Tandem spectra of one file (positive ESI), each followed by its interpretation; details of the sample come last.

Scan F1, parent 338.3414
57.0708 8% C4H9+
60.0816 4% C3H10N+
69.0707 10% C5H9+
71.0864 7% C5H11+
81.0706 7% C6H9+
83.0862 13% C6H11+
85.1018 4% C6H13+
95.0859 6% C7H11+
97.0653 3% C6H9O+
97.1017 13% C7H13+
107.0859 3% C8H11+
109.1015 5% C8H13+
111.0808 3% C7H11O+
111.1174 6% C8H15+
114.0917 5% C6H12NO+
121.1014 5% C9H13+
128.1072 4% C7H14NO+
135.1169 6% C10H15+
149.1326 4% C11H17+ (C11H27NO lost)
303.3051 6% C22H39+ (H2O + NH3 lost)
321.3150 13%
338.3416 100% C22H44NO+ (precursor)
What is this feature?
Ion C22H44NO+, likely [M+H]+ of C22H43NO; structure open. Confidence 0.95. tR 26.4 min.

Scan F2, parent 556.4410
54.0378 5%
64.0936 5%
85.9044 6%
89.0604 61% C4H9O2+
107.8441 6%
133.0862 13% C6H13O3+
135.8339 7%
156.8763 6%
185.9724 7%
274.2316 8%
371.2274 13%
391.8841 7%
430.6770 7%
556.4413 100% C28H62NO9+ (precursor)
Which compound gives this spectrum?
Best ion formula, uncertain: C28H62NO9+. Class: Organooxygen compounds. Confidence 0.60. tR 26.5 min.
Candidates for C28H58O9 [M+NH4]+, with the chance of each: Octaethylene glycol monododecyl ether, CCCCCCCCCCCCOCCOCCOCCOCCOCCOCCOCCOCCO (0.41) | none of these (0.59)

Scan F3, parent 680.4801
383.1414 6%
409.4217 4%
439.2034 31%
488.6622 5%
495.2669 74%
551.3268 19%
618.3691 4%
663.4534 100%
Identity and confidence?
Best ion formula, uncertain: C42H67NO4P+. tR 26.4 min.

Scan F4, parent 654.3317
57.0708 6% C4H9+
70.9868 19%
70.9912 20%
337.0240 28% C11H15O8P2+
393.0854 26%
469.1178 6% C21H27O8P2+ (C12H27N lost)
525.1799 41%
581.2441 37% C29H43O8P2+ (C4H11N lost)
637.3062 100% C33H51O8P2+ (NH3 lost)
654.3293 10% C33H54NO8P2+ (precursor)
Annotation?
Tentatively CC(C)(C)c1ccc(OP2(=O)OCC3(CO2)COP(=O)(Oc2ccc(C(C)(C)C)cc2C(C)(C)C)OC3)c(C(C)(C)C)c1 (C33H50O8P2, [M+NH4]+). Confidence 0.63. tR 26.3 min.
Candidates for C33H50O8P2 [M+NH4]+, with the chance of each: CC(C)(C)c1ccc(OP2(=O)OCC3(CO2)COP(=O)(Oc2ccc(C(C)(C)C)cc2C(C)(C)C)OC3)c(C(C)(C)C)c1 (0.63) | none of these (0.37)

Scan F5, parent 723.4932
55.0551 3% C4H7+
59.0613 3%
60.0817 13%
67.0550 4% C5H7+
69.0708 6% C5H9+
81.0707 4% C6H9+
83.0862 6% C6H11+
95.0861 13% C7H11+
97.1021 5% C7H13+
107.0857 4% C8H11+
109.1016 5% C8H13+
120.9666 15%
121.1017 4% C9H13+
135.1175 4% C10H15+
184.0734 4%
186.0527 3% C8H10O5+•
436.4760 3%
496.2738 5%
723.4968 100% C39H73NaO8P+ (precursor)
What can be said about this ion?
Best ion formula, uncertain: C39H73NaO8P+. Class: Glycerophospholipids. Confidence 0.81. tR 26.8 min.

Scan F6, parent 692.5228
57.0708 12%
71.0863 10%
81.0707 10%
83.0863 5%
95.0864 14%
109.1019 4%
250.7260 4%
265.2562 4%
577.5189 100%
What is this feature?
Composition C37H75NO8P+; not identified further. tR 26.8 min.

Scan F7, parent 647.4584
57.0708 15% C4H9+
91.0550 1% C7H7+
105.0701 1% C8H9+
133.1016 1% C10H13+
147.1168 12% C11H15+
189.1643 4% C14H21+
235.0523 3% C12H12O3P+
291.1146 11% C16H20O3P+
347.1770 18%
385.2301 4%
403.2389 1%
423.2094 1% C26H32O3P+
441.2924 16%
591.3951 3%
647.4589 100% C42H64O3P+ (precursor)
What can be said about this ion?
Ion C42H64O3P+, likely [M+H]+ of C42H63O3P; structure open. Confidence 0.95. tR 26.5 min.
Candidates for C42H63O3P [M+H]+, with the chance of each: Irgafos 168, CC(C)(C)c1ccc(OP(Oc2ccc(C(C)(C)C)cc2C(C)(C)C)Oc2ccc(C(C)(C)C)cc2C(C)(C)C)c(C(C)(C)C)c1 (0.30) | tris(3,5-ditert-butylphenyl) phosphite, CC(C)(C)c1cc(OP(Oc2cc(C(C)(C)C)cc(C(C)(C)C)c2)Oc2cc(C(C)(C)C)cc(C(C)(C)C)c2)cc(C(C)(C)C)c1 (0.07) | none of these (0.63)

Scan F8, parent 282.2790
57.0709 2% C4H9+
69.0705 2% C5H9+
71.0862 1% C5H11+
80.9485 3%
81.0707 2% C6H9+
83.0863 3% C6H11+ (C12H25NO lost)
92.9254 1%
97.1018 3% C7H13+ (C11H23NO lost)
109.1016 2% C8H13+ (C10H23NO lost)
121.1013 2% C9H13+ (C9H23NO lost)
247.2418 3%
265.2531 3% C18H33O+ (NH3 lost)
282.2791 100% C18H36NO+ (precursor)
What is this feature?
Composition C18H36NO+; not identified further. Class: Fatty Acyls. Possibly formed in the source. Confidence 0.99. tR 26.8 min.

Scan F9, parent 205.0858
57.0707 10% C4H9+ (C8H4O3 lost)
87.0447 81% C4H7O2+ (C8H6O lost)
149.0234 100% C8H5O3+ (C4H8 lost)
188.1643 5%
Annotation?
[M+H-H2O]+ of C12H14O4; probably Monobutyl phthalate, CCCCOC(=O)c1ccccc1C(=O)O or a near isomer. Confidence 0.80. tR 26.7 min.
Candidates for C12H14O4 [M+H-H2O]+, with the chance of each: Monobutyl phthalate, CCCCOC(=O)c1ccccc1C(=O)O (0.47) | none of these (0.53)

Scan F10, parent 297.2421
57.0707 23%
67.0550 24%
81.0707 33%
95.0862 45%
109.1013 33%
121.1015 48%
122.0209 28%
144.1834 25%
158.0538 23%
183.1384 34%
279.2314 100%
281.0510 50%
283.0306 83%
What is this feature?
Composition C18H33O3+; not identified further. tR 26.8 min.

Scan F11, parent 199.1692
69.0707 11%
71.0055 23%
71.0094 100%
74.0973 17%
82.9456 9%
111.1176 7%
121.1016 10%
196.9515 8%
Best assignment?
Best ion formula, uncertain: C12H23O2+. Much of the strong signal is not assigned to this ion. tR 26.8 min.

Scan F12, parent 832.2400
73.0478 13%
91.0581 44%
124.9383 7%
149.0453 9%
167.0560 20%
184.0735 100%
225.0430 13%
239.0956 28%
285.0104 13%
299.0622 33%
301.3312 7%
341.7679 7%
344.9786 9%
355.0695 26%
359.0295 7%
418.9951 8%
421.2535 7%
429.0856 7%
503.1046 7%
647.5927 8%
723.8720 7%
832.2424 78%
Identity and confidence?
Reads as siloxane background ion. Confidence 0.95. tR 26.5 min.

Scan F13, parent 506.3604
168.1394 4% C10H18NO+
264.2690 100% C18H34N+
390.3714 6%
408.3836 29% C26H50NO2+ (H3PO4 lost)
488.3500 83% C26H51NO5P+ (H2O lost)
506.3631 4% C26H53NO6P+ (precursor)
What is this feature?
Probably CerP 26:1;O2, C26H52NO6P, as [M+H]+. Confidence 0.80. tR 26.6 min.

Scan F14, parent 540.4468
71.9046 46%
89.0604 69%
96.0139 8%
106.0265 6%
133.0861 32%
183.2257 8%
236.7411 7%
327.2025 11% C14H31O8+
425.4990 7%
481.0972 10%
523.4221 12% C28H59O8+ (NH3 lost)
540.4492 100% C28H62NO8+ (precursor)
Which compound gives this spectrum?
Best ion formula, uncertain: C28H62NO8+. Confidence 0.63. tR 26.8 min.
Candidates for C28H58O8 [M+NH4]+, with the chance of each: CCCCCCCCCCCCCCOCCOCCOCCOCCOCCOCCOCCO (0.42) | none of these (0.58)

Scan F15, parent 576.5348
55.0552 34% C4H7+
57.0708 100% C4H9+
67.0551 37% C5H7+
69.0707 50% C5H9+
71.0563 63%
71.0607 30%
71.0862 64% C5H11+
79.0551 10% C6H7+
81.0704 78% C6H9+
83.0862 75% C6H11+
85.1016 56% C6H13+
93.0707 11% C7H9+
95.0863 96% C7H11+
95.8565 7%
97.1019 51% C7H13+
109.1018 47% C8H13+
121.1018 16% C9H13+
123.1177 10% C9H15+
135.1171 18% C10H15+
355.0695 9%
431.3212 8%
Identity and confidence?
Ion C37H70NO3+, likely [M+NH4]+ of C37H66O3; structure open. Confidence 0.73. tR 26.7 min.
Candidates for C37H66O3 [M+NH4]+, with the chance of each: Epomusenin A, CCCCCCCCCCCCC=CCCC1OC1CCCCCCCCCCCCCCC1=CC(C)OC1=O (0.07) | CCCCCCCCCCCCCCC1OC1CCC=CCCCCCCCCCCCCC1=CC(C)OC1=O (in silico) (0.04) | none of these (0.89)

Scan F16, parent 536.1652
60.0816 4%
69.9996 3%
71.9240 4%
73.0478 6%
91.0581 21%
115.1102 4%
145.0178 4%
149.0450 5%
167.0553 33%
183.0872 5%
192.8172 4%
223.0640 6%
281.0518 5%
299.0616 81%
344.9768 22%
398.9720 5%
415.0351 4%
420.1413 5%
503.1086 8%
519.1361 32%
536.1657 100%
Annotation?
Reads as siloxane background ion. Confidence 0.95. tR 26.8 min.

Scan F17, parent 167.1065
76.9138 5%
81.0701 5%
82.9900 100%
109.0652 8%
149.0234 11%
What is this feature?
Best ion formula, uncertain: C10H15O2+. A better scan would help confirm this. Much of the strong signal is not assigned to this ion. tR 26.6 min.

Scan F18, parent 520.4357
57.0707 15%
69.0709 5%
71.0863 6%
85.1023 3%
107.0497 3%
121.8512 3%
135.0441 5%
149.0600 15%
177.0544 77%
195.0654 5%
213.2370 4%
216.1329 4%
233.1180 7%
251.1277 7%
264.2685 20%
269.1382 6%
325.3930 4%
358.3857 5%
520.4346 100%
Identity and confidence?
Fragments with one fitting formula: 71.0863 C5H11+, 57.0707 C4H9+. No formula scored well. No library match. tR 26.5 min.

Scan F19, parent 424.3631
89.0604 52%
127.9773 4%
133.0863 28%
177.1131 5%
239.1488 100%
311.1054 5%
369.6601 4%
405.1872 5%
407.3392 39% C22H47O6+ (NH3 lost)
Annotation?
Composition C22H50NO6+; not identified further. Class: Organooxygen compounds. Confidence 0.98. tR 26.8 min.

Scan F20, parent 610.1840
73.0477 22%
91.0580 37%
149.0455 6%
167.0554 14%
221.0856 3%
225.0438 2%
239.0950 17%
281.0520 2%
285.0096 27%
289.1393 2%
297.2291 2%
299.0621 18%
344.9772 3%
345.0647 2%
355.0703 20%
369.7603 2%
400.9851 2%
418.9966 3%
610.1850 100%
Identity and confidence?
Reads as siloxane background ion. Confidence 0.95. tR 26.3 min.

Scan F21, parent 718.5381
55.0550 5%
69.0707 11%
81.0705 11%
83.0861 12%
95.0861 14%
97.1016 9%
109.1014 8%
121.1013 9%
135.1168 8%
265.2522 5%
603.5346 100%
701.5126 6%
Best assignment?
Composition C39H77NO8P+; not identified further. tR 26.5 min.

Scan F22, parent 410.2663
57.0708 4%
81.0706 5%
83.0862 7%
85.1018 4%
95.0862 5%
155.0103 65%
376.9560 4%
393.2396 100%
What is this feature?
Best ion formula, uncertain: C19H41NO6P+. tR 26.4 min.

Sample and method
Source: Mus musculus
Instrument: Q Exactive
This injection: method: reverse phase LC, Q Exactive, positive mode; material: whole brain; extract: chloroform lipid extract, 3x diluted; genotype: wild type
Project: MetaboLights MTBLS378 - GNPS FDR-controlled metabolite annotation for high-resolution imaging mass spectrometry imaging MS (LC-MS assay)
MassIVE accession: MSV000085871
